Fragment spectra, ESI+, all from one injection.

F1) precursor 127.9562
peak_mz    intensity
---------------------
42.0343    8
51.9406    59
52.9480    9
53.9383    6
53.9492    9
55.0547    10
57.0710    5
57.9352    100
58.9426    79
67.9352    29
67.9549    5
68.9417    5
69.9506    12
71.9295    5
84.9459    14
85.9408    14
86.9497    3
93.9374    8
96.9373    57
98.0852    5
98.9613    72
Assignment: Likely inorganic or metal-containing ion. Confidence 0.80. tR 70.3 min.

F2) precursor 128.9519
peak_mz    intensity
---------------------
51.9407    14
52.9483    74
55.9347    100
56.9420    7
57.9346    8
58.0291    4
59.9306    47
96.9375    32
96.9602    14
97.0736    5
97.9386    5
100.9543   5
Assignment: Likely inorganic or metal-containing ion. Confidence 0.80. tR 70.3 min.

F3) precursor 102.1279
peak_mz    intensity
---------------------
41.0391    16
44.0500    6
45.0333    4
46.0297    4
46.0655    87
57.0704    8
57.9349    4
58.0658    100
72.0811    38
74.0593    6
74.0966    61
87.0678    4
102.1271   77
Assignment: [M+H]+ of C6H15N; a weak lead is Triethylamine, CCN(CC)CC or something close to it. Confidence 0.50. tR 70.4 min.
Structure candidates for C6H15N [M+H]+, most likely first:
  Triethylamine, CCN(CC)CC: 0.47
  something else: 0.53
Peak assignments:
  41.0391: C3H5+
  44.0500: C2H6N+
  46.0655: C2H8N+
  57.0704: C4H9+
  58.0658: C3H8N+
  72.0811: C4H10N+
  74.0966: C4H12N+
  102.1271: C6H16N+ (precursor)

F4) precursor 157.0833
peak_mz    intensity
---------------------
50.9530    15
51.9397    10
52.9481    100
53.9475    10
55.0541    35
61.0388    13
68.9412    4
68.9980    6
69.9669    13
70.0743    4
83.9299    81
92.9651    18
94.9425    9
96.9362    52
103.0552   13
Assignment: Likely inorganic or metal-containing ion. Confidence 0.80. tR 70.5 min.

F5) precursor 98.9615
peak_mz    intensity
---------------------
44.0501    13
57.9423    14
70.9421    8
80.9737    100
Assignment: Likely inorganic or metal-containing ion. Confidence 0.80. tR 70.6 min.

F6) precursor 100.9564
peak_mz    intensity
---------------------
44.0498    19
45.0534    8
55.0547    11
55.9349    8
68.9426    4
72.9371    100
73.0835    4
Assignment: Likely inorganic or metal-containing ion. Confidence 0.80. tR 70.6 min.

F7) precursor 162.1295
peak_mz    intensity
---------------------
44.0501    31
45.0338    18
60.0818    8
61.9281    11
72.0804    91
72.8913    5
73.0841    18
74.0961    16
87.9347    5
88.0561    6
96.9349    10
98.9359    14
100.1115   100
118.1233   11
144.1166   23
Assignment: Low-mass fragments fit 100.1115 C6H14N+, 74.0961 C4H12N+, 72.0804 C4H10N+, 44.0501 C2H6N+. tR 70.7 min.

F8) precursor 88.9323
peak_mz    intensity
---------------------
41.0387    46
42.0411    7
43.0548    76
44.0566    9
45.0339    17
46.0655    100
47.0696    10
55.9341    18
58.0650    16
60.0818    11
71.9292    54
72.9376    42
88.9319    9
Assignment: Likely iron adduct ion: FeHO2+. Confidence 0.97. tR 70.8 min.

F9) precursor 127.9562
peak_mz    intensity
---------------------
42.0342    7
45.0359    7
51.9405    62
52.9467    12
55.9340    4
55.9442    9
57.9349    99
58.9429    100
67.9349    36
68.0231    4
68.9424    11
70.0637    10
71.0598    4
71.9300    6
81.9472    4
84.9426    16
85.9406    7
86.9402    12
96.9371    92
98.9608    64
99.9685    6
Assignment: Likely inorganic or metal-containing ion. Confidence 0.80. tR 70.9 min.

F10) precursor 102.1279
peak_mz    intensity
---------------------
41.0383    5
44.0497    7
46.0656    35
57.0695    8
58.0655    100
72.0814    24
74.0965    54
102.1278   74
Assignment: [M+H]+ of C6H15N; a weak lead is Triethylamine, CCN(CC)CC or something close to it. Confidence 0.50. tR 71.0 min.
Structure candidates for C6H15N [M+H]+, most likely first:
  Triethylamine, CCN(CC)CC: 0.48
  something else: 0.52
Peak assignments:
  41.0383: C3H5+
  44.0497: C2H6N+
  46.0656: C2H8N+
  57.0695: C4H9+
  58.0655: C3H8N+
  72.0814: C4H10N+
  74.0965: C4H12N+
  102.1278: C6H16N+ (precursor)

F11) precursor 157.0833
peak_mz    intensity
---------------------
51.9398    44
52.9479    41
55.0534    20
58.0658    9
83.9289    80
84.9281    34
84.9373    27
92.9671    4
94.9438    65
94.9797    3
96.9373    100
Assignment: Likely inorganic or metal-containing ion. Confidence 0.80. tR 71.1 min.

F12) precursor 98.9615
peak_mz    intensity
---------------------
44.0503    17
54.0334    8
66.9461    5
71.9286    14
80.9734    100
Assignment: Likely inorganic or metal-containing ion. Confidence 0.80. tR 71.2 min.

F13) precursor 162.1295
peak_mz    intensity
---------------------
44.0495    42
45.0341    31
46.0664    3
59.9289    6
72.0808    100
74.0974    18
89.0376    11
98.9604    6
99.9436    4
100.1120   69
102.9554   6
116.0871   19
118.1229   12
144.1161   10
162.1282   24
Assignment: Precursor loses C2H6O to 116.0871. Low-mass fragments fit 100.1120 C6H14N+, 72.0808 C4H10N+, 44.0495 C2H6N+. tR 71.3 min.

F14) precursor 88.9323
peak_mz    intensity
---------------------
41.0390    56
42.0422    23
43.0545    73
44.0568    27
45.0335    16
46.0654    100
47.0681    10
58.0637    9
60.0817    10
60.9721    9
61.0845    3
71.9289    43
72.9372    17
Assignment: Likely iron adduct ion: FeHO2+. Confidence 0.97. tR 71.5 min.

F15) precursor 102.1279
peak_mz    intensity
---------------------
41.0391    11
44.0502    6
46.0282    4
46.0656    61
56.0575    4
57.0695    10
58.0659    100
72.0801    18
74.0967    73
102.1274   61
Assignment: [M+H]+ of C6H15N; a weak lead is Triethylamine, CCN(CC)CC or something close to it. Confidence 0.50. tR 71.5 min.
Structure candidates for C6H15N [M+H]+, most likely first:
  Triethylamine, CCN(CC)CC: 0.48
  something else: 0.52
Peak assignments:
  41.0391: C3H5+
  44.0502: C2H6N+
  46.0656: C2H8N+
  57.0695: C4H9+
  58.0659: C3H8N+
  72.0801: C4H10N+
  74.0967: C4H12N+
  102.1274: C6H16N+ (precursor)

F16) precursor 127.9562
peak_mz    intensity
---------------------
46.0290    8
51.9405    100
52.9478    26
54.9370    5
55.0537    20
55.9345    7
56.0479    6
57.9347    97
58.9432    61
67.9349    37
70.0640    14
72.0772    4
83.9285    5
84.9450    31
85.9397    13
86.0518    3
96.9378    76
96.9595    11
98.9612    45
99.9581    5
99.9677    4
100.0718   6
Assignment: Likely inorganic or metal-containing ion. Confidence 0.80. tR 71.6 min.

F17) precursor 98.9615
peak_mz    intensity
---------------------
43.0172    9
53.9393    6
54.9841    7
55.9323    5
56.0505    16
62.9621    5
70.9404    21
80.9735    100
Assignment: Likely inorganic or metal-containing ion. Confidence 0.80. tR 71.7 min.

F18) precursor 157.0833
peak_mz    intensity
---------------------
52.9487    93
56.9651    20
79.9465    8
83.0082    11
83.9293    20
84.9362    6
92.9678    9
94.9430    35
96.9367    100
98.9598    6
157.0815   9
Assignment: Likely inorganic or metal-containing ion. Confidence 0.80. tR 71.7 min.

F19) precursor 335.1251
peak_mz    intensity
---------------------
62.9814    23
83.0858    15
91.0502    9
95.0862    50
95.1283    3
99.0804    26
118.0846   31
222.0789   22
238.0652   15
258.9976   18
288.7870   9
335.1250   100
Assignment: Low-mass fragments fit 95.0862 C7H11+, 83.0858 C6H11+. tR 71.8 min.

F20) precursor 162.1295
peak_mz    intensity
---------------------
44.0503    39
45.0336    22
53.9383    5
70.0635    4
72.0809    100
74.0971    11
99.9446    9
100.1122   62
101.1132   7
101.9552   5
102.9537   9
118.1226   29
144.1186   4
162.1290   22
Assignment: Low-mass fragments fit 100.1122 C6H14N+, 72.0809 C4H10N+, 44.0503 C2H6N+. tR 72.0 min.

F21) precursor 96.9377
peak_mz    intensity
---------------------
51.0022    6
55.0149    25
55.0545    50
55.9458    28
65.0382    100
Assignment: Unassigned. tR 72.1 min.

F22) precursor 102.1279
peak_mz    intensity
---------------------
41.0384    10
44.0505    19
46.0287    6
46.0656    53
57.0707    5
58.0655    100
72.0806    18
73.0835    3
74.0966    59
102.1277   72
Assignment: [M+H]+ of C6H15N; a weak lead is Triethylamine, CCN(CC)CC or something close to it. Class: Organonitrogen compounds. Confidence 0.50. tR 72.1 min.
Structure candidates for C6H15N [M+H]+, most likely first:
  Triethylamine, CCN(CC)CC: 0.47
  something else: 0.53
Peak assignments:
  41.0384: C3H5+
  44.0505: C2H6N+
  46.0656: C2H8N+
  57.0707: C4H9+
  58.0655: C3H8N+
  72.0806: C4H10N+
  74.0966: C4H12N+
  102.1277: C6H16N+ (precursor)

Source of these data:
Organism or sample type: Homo sapiens
Acquired on: 6545 Q-TOF LC/MS
Data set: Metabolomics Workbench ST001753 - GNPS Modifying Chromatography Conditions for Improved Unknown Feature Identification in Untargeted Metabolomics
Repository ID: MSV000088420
